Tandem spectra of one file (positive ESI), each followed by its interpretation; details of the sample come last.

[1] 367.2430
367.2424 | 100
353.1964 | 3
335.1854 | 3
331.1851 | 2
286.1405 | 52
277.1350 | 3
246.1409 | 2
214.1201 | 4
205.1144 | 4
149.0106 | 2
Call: Best ion formula, uncertain: C19H36NaO5+. Another ion of the same compound would help confirm this. It comes off at 507 s.

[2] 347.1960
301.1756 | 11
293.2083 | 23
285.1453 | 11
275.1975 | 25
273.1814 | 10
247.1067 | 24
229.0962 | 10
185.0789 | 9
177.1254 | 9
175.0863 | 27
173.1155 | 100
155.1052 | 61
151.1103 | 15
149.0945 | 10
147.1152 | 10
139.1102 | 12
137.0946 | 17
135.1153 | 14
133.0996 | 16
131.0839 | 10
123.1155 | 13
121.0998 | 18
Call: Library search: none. Ranked ion formulas (unconfirmed): C17H32O5P+ (score 0.17, explains 78%). Fragments with one fitting formula: 173.1155 C9H17O3+, 155.1052 C9H15O2+, 151.1103 C10H15O+, 149.0945 C10H13O+, 147.1152 C11H15+, 139.1102 C9H15O+, 137.0946 C9H13O+, 135.1153 C10H15+, 133.0996 C10H13+, 131.0839 C10H11+, 123.1155 C9H15+, 121.0998 C9H13+. It comes off at 532 s.

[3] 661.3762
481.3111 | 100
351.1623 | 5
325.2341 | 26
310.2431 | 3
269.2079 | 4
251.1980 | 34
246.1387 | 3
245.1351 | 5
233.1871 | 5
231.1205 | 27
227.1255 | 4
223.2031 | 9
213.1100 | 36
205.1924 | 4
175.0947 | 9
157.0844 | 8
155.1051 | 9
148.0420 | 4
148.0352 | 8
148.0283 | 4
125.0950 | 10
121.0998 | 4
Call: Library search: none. No formula scored well. Fragments with one fitting formula: 157.0844 C8H13O3+, 155.1051 C9H15O2+, 125.0950 C8H13O+. It comes off at 518 s.

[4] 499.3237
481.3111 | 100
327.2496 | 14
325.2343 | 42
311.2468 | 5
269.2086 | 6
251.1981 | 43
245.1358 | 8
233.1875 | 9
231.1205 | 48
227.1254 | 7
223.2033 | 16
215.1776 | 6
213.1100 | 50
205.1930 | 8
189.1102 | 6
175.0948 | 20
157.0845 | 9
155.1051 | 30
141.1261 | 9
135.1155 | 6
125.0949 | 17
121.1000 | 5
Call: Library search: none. Ranked ion formulas (unconfirmed): C27H47O8+ (score 0.80, explains 100%). Assuming C27H47O8+: assigned ions: 481.3111 C27H45O7+, 327.2496 C19H35O4+, 325.2343 C19H33O4+, 269.2086 C16H29O3+, 251.1981 C16H27O2+, 245.1358 C12H21O5+, 233.1875 C16H25O+, 231.1205 C11H19O5+, 227.1254 C12H19O4+, 223.2033 C15H27O+, 215.1776 C16H23+, 213.1100 C11H17O4+, 205.1930 C15H25+, 189.1102 C9H17O4+, 175.0948 C8H15O4+, 157.0845 C8H13O3+, 155.1051 C9H15O2+, 141.1261 C9H17O+, 135.1155 C10H15+, 125.0949 C8H13O+, 121.1000 C9H13+. It comes off at 518 s.

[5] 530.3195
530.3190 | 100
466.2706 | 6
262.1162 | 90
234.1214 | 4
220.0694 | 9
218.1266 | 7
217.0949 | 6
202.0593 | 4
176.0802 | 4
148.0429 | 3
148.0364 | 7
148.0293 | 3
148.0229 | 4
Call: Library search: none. Ranked ion formulas (unconfirmed): C29H44N3O6+ (score 0.09, explains 76%). It comes off at 520 s.

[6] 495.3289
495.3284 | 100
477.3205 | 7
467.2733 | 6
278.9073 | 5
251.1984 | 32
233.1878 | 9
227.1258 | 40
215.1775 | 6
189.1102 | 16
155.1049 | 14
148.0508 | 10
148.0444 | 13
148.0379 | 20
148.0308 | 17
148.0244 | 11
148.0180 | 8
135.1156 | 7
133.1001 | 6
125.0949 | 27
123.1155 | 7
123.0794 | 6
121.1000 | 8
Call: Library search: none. No formula scored well. Fragments with one fitting formula: 155.1049 C9H15O2+, 135.1156 C10H15+, 133.1001 C10H13+, 125.0949 C8H13O+, 123.1155 C9H15+, 123.0794 C8H11O+, 121.1000 C9H13+. It comes off at 501 s.

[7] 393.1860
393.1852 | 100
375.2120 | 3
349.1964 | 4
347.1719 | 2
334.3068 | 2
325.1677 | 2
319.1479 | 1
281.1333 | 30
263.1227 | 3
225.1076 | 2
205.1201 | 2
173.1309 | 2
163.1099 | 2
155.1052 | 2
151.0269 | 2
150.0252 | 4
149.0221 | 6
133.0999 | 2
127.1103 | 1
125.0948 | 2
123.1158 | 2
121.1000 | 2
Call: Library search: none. No formula scored well. Neutral losses: CO2 to 349.1964. Fragments with one fitting formula: 173.1309 C13H17+, 163.1099 C11H15O+, 155.1052 C9H15O2+, 133.0999 C10H13+, 125.0948 C8H13O+, 123.1158 C9H15+, 121.1000 C9H13+. It comes off at 512 s.

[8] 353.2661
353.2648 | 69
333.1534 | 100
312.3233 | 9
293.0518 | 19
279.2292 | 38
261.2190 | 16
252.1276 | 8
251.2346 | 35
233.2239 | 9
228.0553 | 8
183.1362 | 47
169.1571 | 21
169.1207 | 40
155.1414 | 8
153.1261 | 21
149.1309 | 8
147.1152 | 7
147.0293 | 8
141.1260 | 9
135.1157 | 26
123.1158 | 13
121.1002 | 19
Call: Ion formula C21H37O4+; adduct and structure open. A better scan would help confirm this. It comes off at 528 s.
Peak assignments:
353.2648: C21H37O4+ precursor
279.2292: C18H31O2+ loss of C3H6O2
261.2190: C18H29O+ loss of C3H8O3
251.2346: C17H31O+
233.2239: C17H29+
183.1362: C11H19O2+
169.1571: C11H21O+
169.1207: C10H17O2+
155.1414: C10H19O+
153.1261: C10H17O+
149.1309: C11H17+
147.1152: C11H15+
141.1260: C9H17O+
135.1157: C10H15+
123.1158: C9H15+
121.1002: C9H13+

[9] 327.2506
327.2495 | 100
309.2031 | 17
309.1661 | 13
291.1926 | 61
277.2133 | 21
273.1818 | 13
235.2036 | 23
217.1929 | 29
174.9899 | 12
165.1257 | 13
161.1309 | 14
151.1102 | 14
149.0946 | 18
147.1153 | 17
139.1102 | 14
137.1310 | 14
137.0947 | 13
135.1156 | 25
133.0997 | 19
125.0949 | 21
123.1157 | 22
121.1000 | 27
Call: Ion formula C19H35O4+; adduct and structure open. It comes off at 517 s.
Peak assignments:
327.2495: C19H35O4+ precursor
277.2133: C18H29O2+ loss of CH6O2
235.2036: C16H27O+ loss of C3H8O3
217.1929: C16H25+
165.1257: C11H17O+
161.1309: C12H17+
151.1102: C10H15O+
149.0946: C10H13O+
147.1153: C11H15+
139.1102: C9H15O+
137.1310: C10H17+
137.0947: C9H13O+
135.1156: C10H15+
133.0997: C10H13+
125.0949: C8H13O+
123.1157: C9H15+
121.1000: C9H13+

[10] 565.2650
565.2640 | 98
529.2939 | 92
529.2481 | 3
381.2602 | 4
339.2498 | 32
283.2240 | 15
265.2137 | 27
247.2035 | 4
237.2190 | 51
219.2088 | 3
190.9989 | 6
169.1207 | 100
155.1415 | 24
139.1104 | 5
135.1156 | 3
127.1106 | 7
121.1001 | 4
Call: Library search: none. No formula scored well. Fragments with one fitting formula: 169.1207 C10H17O2+, 155.1415 C10H19O+, 127.1106 C8H15O+. It comes off at 501 s.

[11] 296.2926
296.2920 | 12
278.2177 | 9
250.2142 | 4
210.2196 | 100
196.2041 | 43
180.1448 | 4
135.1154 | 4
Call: Best ion formula, uncertain: C19H38NO+. It comes off at 526 s.
Peak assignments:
296.2920: C19H38NO+ precursor
210.2196: C14H28N+ loss of C5H10O
196.2041: C13H26N+
135.1154: C10H15+

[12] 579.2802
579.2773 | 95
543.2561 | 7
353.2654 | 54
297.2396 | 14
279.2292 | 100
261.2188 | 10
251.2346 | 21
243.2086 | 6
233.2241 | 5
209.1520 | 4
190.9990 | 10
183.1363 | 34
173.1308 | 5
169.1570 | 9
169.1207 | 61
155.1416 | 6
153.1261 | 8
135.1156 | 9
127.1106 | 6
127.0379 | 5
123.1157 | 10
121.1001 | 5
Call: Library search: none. Ranked ion formulas (unconfirmed): C28H43N4O7S+ (score 0.32, explains 97%). Fragments with one fitting formula: 169.1570 C11H21O+, 169.1207 C10H17O2+, 155.1416 C10H19O+, 153.1261 C10H17O+, 135.1156 C10H15+, 127.1106 C8H15O+, 123.1157 C9H15+. It comes off at 527 s.

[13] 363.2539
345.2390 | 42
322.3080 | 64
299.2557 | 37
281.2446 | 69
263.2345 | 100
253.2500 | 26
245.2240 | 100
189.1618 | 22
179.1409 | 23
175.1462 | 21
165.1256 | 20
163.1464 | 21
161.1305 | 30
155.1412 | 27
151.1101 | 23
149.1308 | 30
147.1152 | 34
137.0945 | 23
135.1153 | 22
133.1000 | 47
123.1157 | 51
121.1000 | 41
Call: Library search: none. Ranked ion formulas (unconfirmed): C19H39O4S+ (score 0.28, explains 84%). Fragments with one fitting formula: 163.1464 C12H19+, 155.1412 C10H19O+, 151.1101 C10H15O+, 149.1308 C11H17+, 147.1152 C11H15+, 137.0945 C9H13O+, 135.1153 C10H15+, 133.1000 C10H13+, 123.1157 C9H15+, 121.1000 C9H13+. It comes off at 518 s.

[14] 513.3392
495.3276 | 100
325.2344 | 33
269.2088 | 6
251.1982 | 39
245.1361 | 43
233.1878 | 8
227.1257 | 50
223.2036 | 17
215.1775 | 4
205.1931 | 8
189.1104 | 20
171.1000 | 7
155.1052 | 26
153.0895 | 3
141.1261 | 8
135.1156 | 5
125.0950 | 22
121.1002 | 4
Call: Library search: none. Ranked ion formulas (unconfirmed): C28H49O8+ (score 0.83, explains 100%). If right, neutral C28H48O8, [M+H]+. Assuming C28H49O8+: main product ions: 495.3276 C28H47O7+, 325.2344 C19H33O4+, 269.2088 C16H29O3+, 251.1982 C16H27O2+, 245.1361 C12H21O5+, 233.1878 C16H25O+, 227.1257 C12H19O4+, 223.2036 C15H27O+, 205.1931 C15H25+, 189.1104 C9H17O4+, 171.1000 C9H15O3+, 155.1052 C9H15O2+, 141.1261 C9H17O+, 135.1156 C10H15+, 125.0950 C8H13O+, 121.1002 C9H13+. Neutral losses: H2O to 495.3276. It comes off at 529 s.

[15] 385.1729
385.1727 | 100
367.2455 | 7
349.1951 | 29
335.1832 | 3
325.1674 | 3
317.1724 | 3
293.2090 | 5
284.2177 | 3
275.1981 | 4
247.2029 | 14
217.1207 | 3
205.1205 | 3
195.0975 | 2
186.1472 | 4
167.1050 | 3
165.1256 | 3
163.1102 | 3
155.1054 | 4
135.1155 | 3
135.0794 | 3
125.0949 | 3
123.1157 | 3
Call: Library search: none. No formula scored well. Neutral losses: HCl to 349.1951. Fragments with one fitting formula: 167.1050 C10H15O2+, 165.1256 C11H17O+, 163.1102 C11H15O+, 155.1054 C9H15O2+, 135.1155 C10H15+, 135.0794 C9H11O+, 125.0949 C8H13O+, 123.1157 C9H15+. It comes off at 511 s.

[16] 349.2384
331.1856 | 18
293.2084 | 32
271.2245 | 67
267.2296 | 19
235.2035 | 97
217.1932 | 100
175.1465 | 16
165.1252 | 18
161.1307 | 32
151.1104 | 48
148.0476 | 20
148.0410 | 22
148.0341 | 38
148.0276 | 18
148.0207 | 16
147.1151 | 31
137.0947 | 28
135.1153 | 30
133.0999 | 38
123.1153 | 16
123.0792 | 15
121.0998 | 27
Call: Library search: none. Ranked ion formulas (unconfirmed): C18H37O4S+ (score 0.67, explains 71%). If right, neutral C18H36O4S, [M+H]+. Assuming C18H37O4S+: fragments: 271.2245 C16H31O3+, 267.2296 C17H31O2+, 235.2035 C16H27O+, 217.1932 C16H25+, 175.1465 C13H19+, 165.1252 C11H17O+, 161.1307 C12H17+, 151.1104 C10H15O+, 147.1151 C11H15+, 137.0947 C9H13O+, 135.1153 C10H15+, 133.0999 C10H13+, 123.1153 C9H15+, 123.0792 C8H11O+, 121.0998 C9H13+. It comes off at 526 s.

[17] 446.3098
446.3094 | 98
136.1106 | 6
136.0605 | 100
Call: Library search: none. Ranked ion formulas (unconfirmed): C24H40N5O3+ (score 0.39, explains 100%). Fragments with one fitting formula: 136.1106 C9H14N+, 136.0605 C5H6N5+. Possible markers: 136.0605 (protonated adenine). It comes off at 525 s.

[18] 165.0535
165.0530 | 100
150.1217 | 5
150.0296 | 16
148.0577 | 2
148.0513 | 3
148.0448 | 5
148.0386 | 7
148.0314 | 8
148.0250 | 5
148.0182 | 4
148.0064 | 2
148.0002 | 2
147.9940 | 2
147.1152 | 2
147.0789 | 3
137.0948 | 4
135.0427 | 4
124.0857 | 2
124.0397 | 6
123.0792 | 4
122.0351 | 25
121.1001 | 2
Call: Best ion formula, uncertain: C9H9O3+. It comes off at 524 s.

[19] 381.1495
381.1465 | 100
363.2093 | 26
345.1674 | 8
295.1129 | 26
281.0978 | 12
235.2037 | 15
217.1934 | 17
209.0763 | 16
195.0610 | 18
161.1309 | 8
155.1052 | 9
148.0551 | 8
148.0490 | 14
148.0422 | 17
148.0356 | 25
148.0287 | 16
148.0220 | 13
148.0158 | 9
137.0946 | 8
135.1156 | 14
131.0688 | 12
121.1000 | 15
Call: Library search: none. No formula scored well. Fragments with one fitting formula: 161.1309 C12H17+, 155.1052 C9H15O2+, 148.0490 C7H6N3O+, 137.0946 C9H13O+, 135.1156 C10H15+, 131.0688 C6H11O3+, 121.1000 C9H13+. It comes off at 508 s.

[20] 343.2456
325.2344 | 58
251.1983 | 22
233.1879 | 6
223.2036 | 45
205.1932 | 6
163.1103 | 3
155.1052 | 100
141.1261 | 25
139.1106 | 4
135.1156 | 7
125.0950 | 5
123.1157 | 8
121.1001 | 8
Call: Tentatively the lipid MG 16:2;O (C19H34O5, [M+H]+). It comes off at 532 s.
Peak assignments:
325.2344: C19H33O4+ loss of H2O
251.1983: C16H27O2+ loss of C3H8O3
233.1879: C16H25O+
223.2036: C15H27O+
205.1932: C15H25+
155.1052: C9H15O2+
141.1261: C9H17O+
135.1156: C10H15+
125.0950: C8H13O+
123.1157: C9H15+
121.1001: C9H13+

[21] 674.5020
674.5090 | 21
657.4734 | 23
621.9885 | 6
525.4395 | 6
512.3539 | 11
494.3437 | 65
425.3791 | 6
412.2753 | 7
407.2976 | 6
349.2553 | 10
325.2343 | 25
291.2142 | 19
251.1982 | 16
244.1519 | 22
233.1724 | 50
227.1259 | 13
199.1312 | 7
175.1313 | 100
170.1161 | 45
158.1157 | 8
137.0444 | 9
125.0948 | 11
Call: Best ion formula, uncertain: C33H72NO12+. A better scan would help confirm this. It comes off at 509 s.
Peak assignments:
657.4734: C33H69O12+ loss of NH3
349.2553: C18H37O6+
325.2343: C19H33O4+
291.2142: C15H31O5+
251.1982: C16H27O2+
244.1519: C12H22NO4+
233.1724: C12H25O4+
227.1259: C12H19O4+
199.1312: C11H19O3+
175.1313: C9H19O3+
170.1161: C9H16NO2+
158.1157: C8H16NO2+
125.0948: C8H13O+

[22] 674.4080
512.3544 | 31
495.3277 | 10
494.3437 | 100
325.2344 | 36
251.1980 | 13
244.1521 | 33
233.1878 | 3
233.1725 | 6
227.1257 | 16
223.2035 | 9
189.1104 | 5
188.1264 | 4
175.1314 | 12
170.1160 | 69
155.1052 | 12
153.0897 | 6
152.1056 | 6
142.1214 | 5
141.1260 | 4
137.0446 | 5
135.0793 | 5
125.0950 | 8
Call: Best ion formula, uncertain: C34H60NO12+. It comes off at 504 s.
Peak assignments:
512.3544: C28H50NO7+
495.3277: C28H47O7+
494.3437: C28H48NO6+
325.2344: C19H33O4+
251.1980: C16H27O2+
244.1521: C12H22NO4+
233.1725: C12H25O4+
227.1257: C12H19O4+
223.2035: C15H27O+
189.1104: C9H17O4+
188.1264: C9H18NO3+
175.1314: C9H19O3+
170.1160: C9H16NO2+
155.1052: C9H15O2+
153.0897: C9H13O2+
152.1056: C9H14NO+
142.1214: C8H16NO+
141.1260: C9H17O+
135.0793: C9H11O+
125.0950: C8H13O+

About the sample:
Acquired on: Orbitrap Fusion
Preparation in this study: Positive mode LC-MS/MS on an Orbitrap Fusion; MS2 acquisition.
Sample: method: positive mode, MS2, Orbitrap Fusion
Study: DOM Interlab-LCMS 2021 - lab20
MassIVE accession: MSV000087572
